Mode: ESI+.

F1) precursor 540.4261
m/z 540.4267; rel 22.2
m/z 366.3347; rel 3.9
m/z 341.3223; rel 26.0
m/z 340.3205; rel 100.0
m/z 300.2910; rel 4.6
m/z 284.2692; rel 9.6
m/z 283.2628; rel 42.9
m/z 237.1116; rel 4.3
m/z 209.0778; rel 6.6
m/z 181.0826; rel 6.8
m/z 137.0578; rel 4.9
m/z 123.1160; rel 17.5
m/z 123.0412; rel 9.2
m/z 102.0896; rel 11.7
Ion formula probably C31H58NO6+. This scan alone may not settle the call. Observed at 5.3 min.

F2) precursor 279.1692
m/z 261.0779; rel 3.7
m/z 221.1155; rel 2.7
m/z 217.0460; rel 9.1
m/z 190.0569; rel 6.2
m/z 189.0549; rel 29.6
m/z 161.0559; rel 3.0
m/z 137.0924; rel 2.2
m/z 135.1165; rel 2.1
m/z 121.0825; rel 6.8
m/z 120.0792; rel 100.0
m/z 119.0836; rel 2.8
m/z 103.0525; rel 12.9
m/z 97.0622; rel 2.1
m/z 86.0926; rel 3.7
[M+H]+ of C15H22N2O3; a weak lead is 2-[[(2S)-2-amino-3-phenylpropanoyl]amino]hexanoic acid, CCCCC(NC(=O)C(N)Cc1ccccc1)C(=O)O or something close to it. Class: Carboxylic acids and derivatives. This scan alone may not settle the call. (p = 0.52). Observed at 2.7 min.
Peak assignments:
120.0792 C8H10N+ (loss of C7H13NO3)
103.0525 C8H7+ (loss of C7H16N2O3)

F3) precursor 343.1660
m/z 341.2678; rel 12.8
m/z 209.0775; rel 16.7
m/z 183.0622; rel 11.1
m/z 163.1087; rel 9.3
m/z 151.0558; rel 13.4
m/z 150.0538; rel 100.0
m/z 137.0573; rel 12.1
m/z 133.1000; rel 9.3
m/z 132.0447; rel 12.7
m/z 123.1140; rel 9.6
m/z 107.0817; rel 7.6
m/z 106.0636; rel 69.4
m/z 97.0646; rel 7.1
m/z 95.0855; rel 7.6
Low-mass fragments fit 133.1000 C10H13+, 106.0636 C7H8N+, 97.0646 C6H9O+. Observed at 5.4 min.

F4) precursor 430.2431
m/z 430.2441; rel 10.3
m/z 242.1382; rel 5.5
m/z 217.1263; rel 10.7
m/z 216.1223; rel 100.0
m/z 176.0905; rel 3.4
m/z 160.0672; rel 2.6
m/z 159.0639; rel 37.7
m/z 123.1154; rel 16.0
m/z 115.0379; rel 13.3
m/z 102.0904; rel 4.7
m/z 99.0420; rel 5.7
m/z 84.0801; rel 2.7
The ion is C21H36NO8+. Observed at 3.0 min.

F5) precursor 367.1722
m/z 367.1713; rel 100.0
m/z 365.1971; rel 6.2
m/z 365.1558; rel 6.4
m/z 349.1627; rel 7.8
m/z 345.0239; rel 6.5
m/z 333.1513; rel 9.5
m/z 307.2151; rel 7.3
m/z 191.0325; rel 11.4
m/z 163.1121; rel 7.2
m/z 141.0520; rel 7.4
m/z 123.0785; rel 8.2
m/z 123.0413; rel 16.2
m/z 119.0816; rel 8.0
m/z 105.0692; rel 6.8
Ion formula probably C17H28NaO7+. Observed at 3.5 min.

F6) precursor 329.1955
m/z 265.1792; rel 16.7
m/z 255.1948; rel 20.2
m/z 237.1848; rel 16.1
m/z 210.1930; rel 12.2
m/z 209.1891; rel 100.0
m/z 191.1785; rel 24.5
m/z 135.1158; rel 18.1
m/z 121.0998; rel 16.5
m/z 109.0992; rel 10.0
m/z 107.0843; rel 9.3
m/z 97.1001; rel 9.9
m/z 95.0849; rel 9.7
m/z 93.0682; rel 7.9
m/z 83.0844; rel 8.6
[M+H]+ of C17H28O6: CCCCCCCCCCC(C(=O)O)C1(C(=O)O)CCC(=O)O1, or an isomer much like it. Observed at 4.6 min.

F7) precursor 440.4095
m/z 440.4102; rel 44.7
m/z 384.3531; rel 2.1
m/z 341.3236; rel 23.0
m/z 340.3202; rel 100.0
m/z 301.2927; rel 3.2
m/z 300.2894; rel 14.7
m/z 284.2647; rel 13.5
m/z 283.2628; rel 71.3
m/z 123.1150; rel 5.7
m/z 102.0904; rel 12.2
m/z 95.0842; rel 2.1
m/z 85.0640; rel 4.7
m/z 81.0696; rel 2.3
Ion formula probably C27H54NO3+. This scan alone may not settle the call. Observed at 5.2 min.

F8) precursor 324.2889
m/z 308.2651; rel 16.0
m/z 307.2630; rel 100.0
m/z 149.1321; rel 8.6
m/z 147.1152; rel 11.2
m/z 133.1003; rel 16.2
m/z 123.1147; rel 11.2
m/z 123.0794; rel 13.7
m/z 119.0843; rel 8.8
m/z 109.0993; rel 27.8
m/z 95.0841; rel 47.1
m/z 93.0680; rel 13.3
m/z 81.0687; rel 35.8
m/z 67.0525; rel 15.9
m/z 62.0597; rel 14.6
Low-mass fragments fit 119.0843 C9H11+, 95.0841 C7H11+, 81.0687 C6H9+, 62.0597 C2H8NO+. Observed at 4.8 min.

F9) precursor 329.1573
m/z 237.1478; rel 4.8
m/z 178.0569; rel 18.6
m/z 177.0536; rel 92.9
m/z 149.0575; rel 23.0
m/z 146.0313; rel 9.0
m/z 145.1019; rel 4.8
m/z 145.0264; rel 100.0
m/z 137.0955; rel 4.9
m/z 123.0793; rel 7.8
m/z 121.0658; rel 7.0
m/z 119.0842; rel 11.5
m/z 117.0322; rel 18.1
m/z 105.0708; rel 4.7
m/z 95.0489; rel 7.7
Ion formula probably C16H25O7+. This scan alone may not settle the call. (p = 0.53). Observed at 3.4 min.
Peak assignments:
177.0536 C10H9O3+ (loss of C6H16O4)
149.0575 C9H9O2+ (loss of C7H16O5)
145.0264 C9H5O2+ (loss of C7H20O5)
137.0955 C9H13O+ (loss of C7H12O6)
119.0842 C9H11+
117.0322 C8H5O+
95.0489 C6H7O+

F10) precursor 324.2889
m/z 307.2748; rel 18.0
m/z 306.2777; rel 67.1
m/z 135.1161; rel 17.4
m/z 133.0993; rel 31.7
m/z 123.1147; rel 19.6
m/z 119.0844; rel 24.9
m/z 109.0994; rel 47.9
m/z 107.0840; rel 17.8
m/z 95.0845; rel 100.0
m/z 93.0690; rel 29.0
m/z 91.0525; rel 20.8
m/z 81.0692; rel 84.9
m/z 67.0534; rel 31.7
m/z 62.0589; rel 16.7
C20H38NO2+; most likely C20H37NO2 as [M+H]+. No structure assigned. (p = 0.98). Observed at 5.5 min.
Peak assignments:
135.1161 C10H15+ (loss of C10H23NO2)
133.0993 C10H13+ (loss of C10H25NO2)
123.1147 C9H15+
119.0844 C9H11+
109.0994 C8H13+
107.0840 C8H11+
95.0845 C7H11+
93.0690 C7H9+
91.0525 C7H7+
81.0692 C6H9+
67.0534 C5H7+
62.0589 C2H8NO+

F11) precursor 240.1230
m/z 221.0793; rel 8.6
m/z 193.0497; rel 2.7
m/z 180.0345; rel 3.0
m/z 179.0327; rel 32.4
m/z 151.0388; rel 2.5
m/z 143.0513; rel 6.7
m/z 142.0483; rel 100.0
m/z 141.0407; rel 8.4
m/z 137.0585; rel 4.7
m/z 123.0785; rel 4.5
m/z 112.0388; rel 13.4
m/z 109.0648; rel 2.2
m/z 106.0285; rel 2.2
Candidate ion formulas, none certain: C12H18NO4+ (score 0.56, explains 41%). If C12H18NO4+: main product ions: 142.0483 C6H8NO3+, 137.0585 C8H9O2+, 112.0388 C5H6NO2+. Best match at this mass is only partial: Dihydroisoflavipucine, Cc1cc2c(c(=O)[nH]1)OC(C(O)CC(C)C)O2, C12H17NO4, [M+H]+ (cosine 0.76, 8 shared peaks). Observed at 3.2 min.

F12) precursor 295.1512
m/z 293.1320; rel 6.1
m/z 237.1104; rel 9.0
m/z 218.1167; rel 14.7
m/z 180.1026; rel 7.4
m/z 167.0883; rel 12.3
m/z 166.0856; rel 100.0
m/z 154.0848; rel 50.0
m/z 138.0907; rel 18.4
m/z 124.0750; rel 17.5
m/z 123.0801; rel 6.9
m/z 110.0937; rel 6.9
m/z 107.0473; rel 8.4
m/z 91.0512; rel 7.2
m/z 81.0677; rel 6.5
Ion formula probably C14H24NaO5+. This ion alone may not settle the call. Much of the strong signal is not assigned to this ion. Observed at 3.3 min.

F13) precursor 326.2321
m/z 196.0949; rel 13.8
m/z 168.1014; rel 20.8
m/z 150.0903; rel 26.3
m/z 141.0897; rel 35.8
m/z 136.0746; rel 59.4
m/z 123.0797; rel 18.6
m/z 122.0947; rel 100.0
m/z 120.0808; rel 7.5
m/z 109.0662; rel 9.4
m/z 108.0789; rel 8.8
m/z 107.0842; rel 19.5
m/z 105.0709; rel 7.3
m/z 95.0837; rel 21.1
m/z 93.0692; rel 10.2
C18H32NO4+; most likely C18H31NO4 as [M+H]+. No structure assigned. (p = 0.88). Observed at 5.3 min.
Peak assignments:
196.0949 C10H14NO3+ (loss of C8H18O)
150.0903 C9H12NO+ (loss of C9H20O3)
141.0897 C8H13O2+ (loss of C10H19NO2)
136.0746 C8H10NO+ (loss of C10H22O3)
122.0947 C8H12N+
108.0789 C7H10N+
107.0842 C8H11+
95.0837 C7H11+
93.0692 C7H9+

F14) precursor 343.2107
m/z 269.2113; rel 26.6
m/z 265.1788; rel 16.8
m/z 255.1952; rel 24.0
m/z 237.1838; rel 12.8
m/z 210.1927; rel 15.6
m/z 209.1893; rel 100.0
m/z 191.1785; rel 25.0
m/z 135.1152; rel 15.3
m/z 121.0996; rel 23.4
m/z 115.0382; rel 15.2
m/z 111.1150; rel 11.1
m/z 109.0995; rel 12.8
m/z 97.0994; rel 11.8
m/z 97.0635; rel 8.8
Low-mass fragments fit 135.1152 C10H15+, 121.0996 C9H13+, 115.0382 C5H7O3+, 111.1150 C8H15+, 109.0995 C8H13+. Observed at 5.1 min.

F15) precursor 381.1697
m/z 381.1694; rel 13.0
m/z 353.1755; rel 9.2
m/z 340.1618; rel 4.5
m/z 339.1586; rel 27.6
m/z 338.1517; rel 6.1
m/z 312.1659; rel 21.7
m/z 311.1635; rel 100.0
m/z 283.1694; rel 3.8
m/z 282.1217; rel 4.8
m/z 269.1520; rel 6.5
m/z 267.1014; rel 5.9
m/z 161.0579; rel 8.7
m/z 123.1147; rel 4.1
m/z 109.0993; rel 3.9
Ion formula probably C23H25O5+. This scan alone may not settle the call. Observed at 5.4 min.

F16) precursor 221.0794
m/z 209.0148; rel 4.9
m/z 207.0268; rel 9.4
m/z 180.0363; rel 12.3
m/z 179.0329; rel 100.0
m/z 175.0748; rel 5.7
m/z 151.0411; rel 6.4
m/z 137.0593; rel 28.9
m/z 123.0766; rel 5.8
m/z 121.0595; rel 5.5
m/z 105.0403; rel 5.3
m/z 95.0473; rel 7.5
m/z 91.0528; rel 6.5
[M+H]+ of C12H12O4; a weak lead is Eugenitin, COc1cc2oc(C)cc(=O)c2c(O)c1C or something close to it. This scan alone may not settle the call. (p = 0.57). Observed at 4.0 min.
Peak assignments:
179.0329 C9H7O4+ (loss of C3H6)
137.0593 C8H9O2+ (loss of C4H4O2)
95.0473 C6H7O+ (loss of C6H6O3)
91.0528 C7H7+ (loss of C5H6O4)
Candidates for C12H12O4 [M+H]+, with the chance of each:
Eugenitin, COc1cc2oc(C)cc(=O)c2c(O)c1C: 0.26
2,6-dimethyl-5-methoxyl-7-hydroxylchromone, COc1c(C)c(O)cc2oc(C)cc(=O)c12: 0.04
Isoeugenitin, COc1cc(O)c2c(=O)cc(C)oc2c1C: 0.03
none of these: 0.67

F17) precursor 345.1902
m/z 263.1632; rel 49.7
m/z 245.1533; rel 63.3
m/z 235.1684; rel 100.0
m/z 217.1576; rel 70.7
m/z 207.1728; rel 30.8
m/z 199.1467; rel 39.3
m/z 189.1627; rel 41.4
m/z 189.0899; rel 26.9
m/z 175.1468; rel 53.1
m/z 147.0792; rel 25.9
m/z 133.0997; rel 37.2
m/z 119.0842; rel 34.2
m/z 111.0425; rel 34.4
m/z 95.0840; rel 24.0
C17H29O7+; most likely C17H28O7 as [M+H]+. No structure assigned. (p = 0.98). Observed at 3.5 min.
Peak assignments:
217.1576 C15H21O+ (loss of C2H8O6)
207.1728 C14H23O+ (loss of C3H6O6)
199.1467 C15H19+ (loss of C2H10O7)
189.1627 C14H21+ (loss of C3H8O7)
189.0899 C12H13O2+ (loss of C5H16O5)
175.1468 C13H19+ (loss of C4H10O7)
147.0792 C10H11O+ (loss of C7H18O6)
133.0997 C10H13+
119.0842 C9H11+
111.0425 C6H7O2+
95.0840 C7H11+
Candidates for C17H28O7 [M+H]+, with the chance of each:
3-hydroxytetradec-13-ene-1,3,4-tricarboxylic acid, C=CCCCCCCCCC(C(=O)O)C(O)(CCC(=O)O)C(=O)O: 0.10
O=C1CCC(C(=O)O)(C(CCCCCCCCCCO)C(=O)O)O1: 0.06
O=C(O)CCCCCCCCCCC(=O)CC(CC(=O)O)C(=O)O (in silico): 0.03
none of these: 0.81

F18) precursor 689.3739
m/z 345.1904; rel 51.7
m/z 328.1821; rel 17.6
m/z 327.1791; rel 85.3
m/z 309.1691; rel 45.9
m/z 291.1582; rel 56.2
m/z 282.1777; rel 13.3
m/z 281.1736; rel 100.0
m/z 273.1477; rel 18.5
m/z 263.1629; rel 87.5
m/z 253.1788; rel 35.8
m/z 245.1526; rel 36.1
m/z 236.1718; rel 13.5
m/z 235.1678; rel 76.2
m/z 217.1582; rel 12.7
Ion formula probably C34H57O14+. This ion alone may not settle the call. Observed at 3.5 min.

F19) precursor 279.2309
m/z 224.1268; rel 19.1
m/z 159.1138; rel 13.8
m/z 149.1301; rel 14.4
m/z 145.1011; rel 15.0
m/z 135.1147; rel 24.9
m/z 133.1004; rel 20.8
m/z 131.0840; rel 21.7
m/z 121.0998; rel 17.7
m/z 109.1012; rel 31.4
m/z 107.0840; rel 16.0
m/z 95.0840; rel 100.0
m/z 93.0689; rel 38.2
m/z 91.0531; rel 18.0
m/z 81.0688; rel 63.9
The ion is C18H31O2+. This scan alone may not settle the call. (p = 0.96). Observed at 5.0 min.
Peak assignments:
149.1301 C11H17+ (loss of C7H14O2)
135.1147 C10H15+ (loss of C8H16O2)
133.1004 C10H13+ (loss of C8H18O2)
131.0840 C10H11+ (loss of C8H20O2)
121.0998 C9H13+ (loss of C9H18O2)
107.0840 C8H11+ (loss of C10H20O2)
95.0840 C7H11+ (loss of C11H20O2)
93.0689 C7H9+ (loss of C11H22O2)
91.0531 C7H7+ (loss of C11H24O2)
81.0688 C6H9+ (loss of C12H22O2)

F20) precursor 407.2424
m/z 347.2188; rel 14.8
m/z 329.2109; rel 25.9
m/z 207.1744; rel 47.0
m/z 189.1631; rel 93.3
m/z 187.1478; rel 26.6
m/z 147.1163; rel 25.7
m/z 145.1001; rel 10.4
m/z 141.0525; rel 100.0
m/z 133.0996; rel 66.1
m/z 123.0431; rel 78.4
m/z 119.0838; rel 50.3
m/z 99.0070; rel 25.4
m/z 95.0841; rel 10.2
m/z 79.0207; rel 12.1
C23H35O6+; most likely C23H34O6 as [M+H]+. No structure assigned. (p = 0.77). Observed at 4.2 min.
Peak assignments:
347.2188 C21H31O4+ (loss of C2H4O2)
147.1163 C11H15+
145.1001 C11H13+
141.0525 C7H9O3+
133.0996 C10H13+
119.0838 C9H11+
99.0070 C4H3O3+
95.0841 C7H11+

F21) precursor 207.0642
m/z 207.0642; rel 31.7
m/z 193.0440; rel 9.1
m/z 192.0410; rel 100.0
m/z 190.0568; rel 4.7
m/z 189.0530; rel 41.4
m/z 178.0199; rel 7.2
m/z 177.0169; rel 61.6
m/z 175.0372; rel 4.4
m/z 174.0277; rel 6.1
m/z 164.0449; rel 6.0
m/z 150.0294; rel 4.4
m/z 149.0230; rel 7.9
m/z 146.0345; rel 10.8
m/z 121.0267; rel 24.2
C11H11O4+; most likely C11H10O4 as [M+H]+. No structure assigned. (p = 0.97). Observed at 3.0 min.
Peak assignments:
207.0642 C11H11O4+ precursor
189.0530 C11H9O3+ (loss of H2O)
177.0169 C9H5O4+ (loss of C2H6)
175.0372 C10H7O3+ (loss of CH4O)
146.0345 C9H6O2+•
121.0267 C7H5O2+ (loss of C4H6O2)

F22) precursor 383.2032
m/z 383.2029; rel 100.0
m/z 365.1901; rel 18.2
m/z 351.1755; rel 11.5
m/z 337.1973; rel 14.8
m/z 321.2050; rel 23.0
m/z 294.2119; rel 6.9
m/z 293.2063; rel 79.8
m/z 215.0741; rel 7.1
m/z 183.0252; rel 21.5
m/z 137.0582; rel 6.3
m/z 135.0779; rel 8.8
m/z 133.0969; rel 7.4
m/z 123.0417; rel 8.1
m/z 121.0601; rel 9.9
Losses from the precursor: H2O to 365.1901, CH4O to 351.1755. Observed at 4.7 min.

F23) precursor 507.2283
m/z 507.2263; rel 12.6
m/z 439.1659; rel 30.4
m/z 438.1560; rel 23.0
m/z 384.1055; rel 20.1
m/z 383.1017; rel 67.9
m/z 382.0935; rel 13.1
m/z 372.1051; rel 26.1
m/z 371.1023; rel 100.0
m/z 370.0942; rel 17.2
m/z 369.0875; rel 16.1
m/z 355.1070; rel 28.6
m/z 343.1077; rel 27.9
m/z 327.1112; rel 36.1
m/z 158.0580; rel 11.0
Ion formula probably C32H31N2O4+. This scan alone may not settle the call. Observed at 5.1 min.

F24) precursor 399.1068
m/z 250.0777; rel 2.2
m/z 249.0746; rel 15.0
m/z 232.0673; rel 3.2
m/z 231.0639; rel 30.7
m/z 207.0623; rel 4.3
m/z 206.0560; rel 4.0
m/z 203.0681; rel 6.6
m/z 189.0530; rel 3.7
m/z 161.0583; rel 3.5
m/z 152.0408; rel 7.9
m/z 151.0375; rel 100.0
[M+H]+ of C21H18O8; a weak lead is Mitorubrinol, Cc1cc(O)cc(O)c1C(=O)OC1(C)C(=O)C=C2C=C(C=CCO)OC=C2C1=O or something close to it. (p = 0.51). Observed at 3.7 min.
Peak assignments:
231.0639 C13H11O4+ (loss of C8H8O4)
207.0623 C11H11O4+ (loss of C10H8O4)
203.0681 C12H11O3+ (loss of C9H8O5)
151.0375 C8H7O3+
Candidates, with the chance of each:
Mitorubrinol, Cc1cc(O)cc(O)c1C(=O)OC1(C)C(=O)C=C2C=C(C=CCO)OC=C2C1=O as [M+H]+: 0.40
Montagnuphilone A, Cc1cc(O)cc(O)c1C(=O)OC1CC2=C(COC(C=CC(=O)O)=C2)C(=O)C1(C)O as [M+H-H2O]+: 0.04
none of these: 0.56

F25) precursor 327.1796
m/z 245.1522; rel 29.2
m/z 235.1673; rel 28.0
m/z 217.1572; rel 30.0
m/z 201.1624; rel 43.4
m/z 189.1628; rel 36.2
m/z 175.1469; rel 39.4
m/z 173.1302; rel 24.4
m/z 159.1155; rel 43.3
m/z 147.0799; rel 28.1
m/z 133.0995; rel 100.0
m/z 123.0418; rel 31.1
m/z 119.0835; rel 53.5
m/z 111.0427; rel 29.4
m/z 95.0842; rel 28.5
C17H27O6+; most likely C17H26O6 as [M+H]+. No structure assigned. (p = 0.80). Observed at 4.1 min.
Peak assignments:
245.1522 C16H21O2+ (loss of CH6O4)
235.1673 C15H23O2+ (loss of C2H4O4)
217.1572 C15H21O+ (loss of C2H6O5)
201.1624 C15H21+ (loss of C2H6O6)
189.1628 C14H21+ (loss of C3H6O6)
175.1469 C13H19+ (loss of C4H8O6)
173.1302 C13H17+ (loss of C4H10O6)
159.1155 C12H15+ (loss of C5H12O6)
147.0799 C10H11O+ (loss of C7H16O5)
133.0995 C10H13+ (loss of C7H14O6)
119.0835 C9H11+
111.0427 C6H7O2+
95.0842 C7H11+
Candidates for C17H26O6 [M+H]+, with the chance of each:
2-(1-carboxyundec-10-enyl)-5-oxooxolane-2-carboxylic acid, C=CCCCCCCCCC(C(=O)O)C1(C(=O)O)CCC(=O)O1: 0.29
CCCCCCC1C=CC(C(C)C(=O)O)C(C(=O)O)C1C(=O)O: 0.04
CCCCCCC1C=CC(CCC(=O)O)C(C(=O)O)C1C(=O)O: 0.03
none of these: 0.64

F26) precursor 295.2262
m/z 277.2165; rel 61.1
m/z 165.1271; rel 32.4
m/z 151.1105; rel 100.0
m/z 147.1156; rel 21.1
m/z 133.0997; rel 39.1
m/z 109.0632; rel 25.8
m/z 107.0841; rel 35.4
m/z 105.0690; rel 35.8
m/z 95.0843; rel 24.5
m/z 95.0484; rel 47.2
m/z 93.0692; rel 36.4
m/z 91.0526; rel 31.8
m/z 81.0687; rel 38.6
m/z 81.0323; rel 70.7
A weak lead: FA 18:3;O, C18H30O3, [M+H]+. (p = 0.54). Observed at 5.3 min.
Peak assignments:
151.1105 C10H15O+ (loss of C8H16O2)
147.1156 C11H15+ (loss of C7H16O3)
133.0997 C10H13+ (loss of C8H18O3)
109.0632 C7H9O+ (loss of C11H22O2)
107.0841 C8H11+ (loss of C10H20O3)
105.0690 C8H9+ (loss of C10H22O3)
95.0843 C7H11+
95.0484 C6H7O+
93.0692 C7H9+
91.0526 C7H7+
81.0687 C6H9+
81.0323 C5H5O+

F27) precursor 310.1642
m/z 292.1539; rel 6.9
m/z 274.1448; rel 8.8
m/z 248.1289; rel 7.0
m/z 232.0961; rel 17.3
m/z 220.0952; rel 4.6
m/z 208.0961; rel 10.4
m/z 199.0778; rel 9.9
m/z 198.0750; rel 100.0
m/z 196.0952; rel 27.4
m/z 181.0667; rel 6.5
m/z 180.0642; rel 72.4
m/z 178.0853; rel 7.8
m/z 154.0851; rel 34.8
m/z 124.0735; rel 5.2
Ion formula probably C16H24NO5+. (p = 0.75). Observed at 3.7 min.
Peak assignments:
220.0952 C12H14NO3+ (loss of C4H10O2)
198.0750 C9H12NO4+ (loss of C7H12O)
196.0952 C10H14NO3+ (loss of C6H10O2)
180.0642 C9H10NO3+ (loss of C7H14O2)
178.0853 C10H12NO2+ (loss of C6H12O3)
154.0851 C8H12NO2+ (loss of C8H12O3)

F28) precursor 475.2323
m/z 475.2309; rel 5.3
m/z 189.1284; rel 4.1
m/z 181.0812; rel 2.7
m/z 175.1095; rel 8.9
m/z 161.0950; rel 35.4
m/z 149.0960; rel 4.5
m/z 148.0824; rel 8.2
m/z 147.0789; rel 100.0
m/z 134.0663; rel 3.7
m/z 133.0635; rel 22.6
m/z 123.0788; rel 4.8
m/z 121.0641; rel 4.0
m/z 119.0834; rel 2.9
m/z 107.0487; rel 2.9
Ion formula probably C26H35O8+. (p = 0.84). Observed at 4.7 min.
Peak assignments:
475.2309 C26H35O8+ precursor
175.1095 C12H15O+
161.0950 C11H13O+
147.0789 C10H11O+
133.0635 C9H9O+

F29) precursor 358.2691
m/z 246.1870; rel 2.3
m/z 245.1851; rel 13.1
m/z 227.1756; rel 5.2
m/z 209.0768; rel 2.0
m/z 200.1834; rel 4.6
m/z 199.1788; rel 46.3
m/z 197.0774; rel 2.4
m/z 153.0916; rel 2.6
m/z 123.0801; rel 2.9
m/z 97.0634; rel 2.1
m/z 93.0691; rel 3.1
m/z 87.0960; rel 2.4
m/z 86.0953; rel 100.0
C18H36N3O4+; most likely C18H35N3O4 as [M+H]+. No structure assigned. (p = 0.97). Observed at 2.9 min.
Peak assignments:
199.1788 C11H23N2O+ (loss of C7H13NO3)
86.0953 C5H12N+
Candidates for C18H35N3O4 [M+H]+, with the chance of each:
Leu-leu-leu, CC(C)CC(N)C(=O)NC(CC(C)C)C(=O)NC(CC(C)C)C(=O)O: 0.15
Ile-Ile-Ile, CCC(C)C(N)C(=O)NC(C(=O)NC(C(=O)O)C(C)CC)C(C)CC: 0.04
none of these: 0.81

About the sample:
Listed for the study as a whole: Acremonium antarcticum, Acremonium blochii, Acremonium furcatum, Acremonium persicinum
Mass spectrometer: impact HD
Preparation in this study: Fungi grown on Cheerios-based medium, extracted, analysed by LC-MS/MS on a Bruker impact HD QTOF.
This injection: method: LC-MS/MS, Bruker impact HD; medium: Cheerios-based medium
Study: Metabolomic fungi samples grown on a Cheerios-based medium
Tags: Metabolomic, fungi, Microbes, Cheerios
